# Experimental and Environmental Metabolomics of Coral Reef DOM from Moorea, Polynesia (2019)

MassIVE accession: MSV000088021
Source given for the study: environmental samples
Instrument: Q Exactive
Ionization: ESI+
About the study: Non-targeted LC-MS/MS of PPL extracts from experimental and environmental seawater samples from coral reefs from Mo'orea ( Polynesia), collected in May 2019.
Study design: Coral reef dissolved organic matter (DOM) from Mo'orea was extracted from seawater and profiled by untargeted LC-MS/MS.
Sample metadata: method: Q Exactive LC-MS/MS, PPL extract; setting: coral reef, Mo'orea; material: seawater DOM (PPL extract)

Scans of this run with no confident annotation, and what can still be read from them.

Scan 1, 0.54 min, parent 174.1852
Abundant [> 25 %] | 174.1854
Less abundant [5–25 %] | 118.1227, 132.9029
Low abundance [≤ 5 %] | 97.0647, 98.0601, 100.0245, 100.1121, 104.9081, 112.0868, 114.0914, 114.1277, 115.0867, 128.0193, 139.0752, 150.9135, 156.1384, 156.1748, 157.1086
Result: Ion C10H24NO+, likely [M+H]+ of C10H23NO; structure open.

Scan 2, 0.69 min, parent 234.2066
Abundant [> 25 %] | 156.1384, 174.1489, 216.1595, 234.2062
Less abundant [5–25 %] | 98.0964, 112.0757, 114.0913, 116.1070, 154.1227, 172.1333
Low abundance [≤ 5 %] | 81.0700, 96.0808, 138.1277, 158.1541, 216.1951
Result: The ion is C12H28NO3+. This scan alone may not settle the call.
Assigned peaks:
- 98.0964 C6H12N+
- 112.0757 C6H10NO+
- 114.0913 C6H12NO+
- 116.1070 C6H14NO+
- 154.1227 C9H16NO+ (loss of C3H12O2)
- 156.1384 C9H18NO+ (loss of C3H10O2)
- 172.1333 C9H18NO2+ (loss of C3H10O)
- 174.1489 C9H20NO2+ (loss of C3H8O)
- 234.2062 C12H28NO3+ precursor

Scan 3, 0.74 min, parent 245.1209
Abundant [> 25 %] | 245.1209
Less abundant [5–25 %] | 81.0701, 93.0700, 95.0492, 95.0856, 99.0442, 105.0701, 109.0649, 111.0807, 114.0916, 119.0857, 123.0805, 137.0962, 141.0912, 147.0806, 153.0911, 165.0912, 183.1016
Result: Fragments with one fitting formula: 153.0911 C9H13O2+, 141.0912 C8H13O2+, 137.0962 C9H13O+, 123.0805 C8H11O+, 111.0807 C7H11O+, 109.0649 C7H9O+, 99.0442 C5H7O2+, 95.0856 C7H11+, 95.0492 C6H7O+, 93.0700 C7H9+, 81.0701 C6H9+.
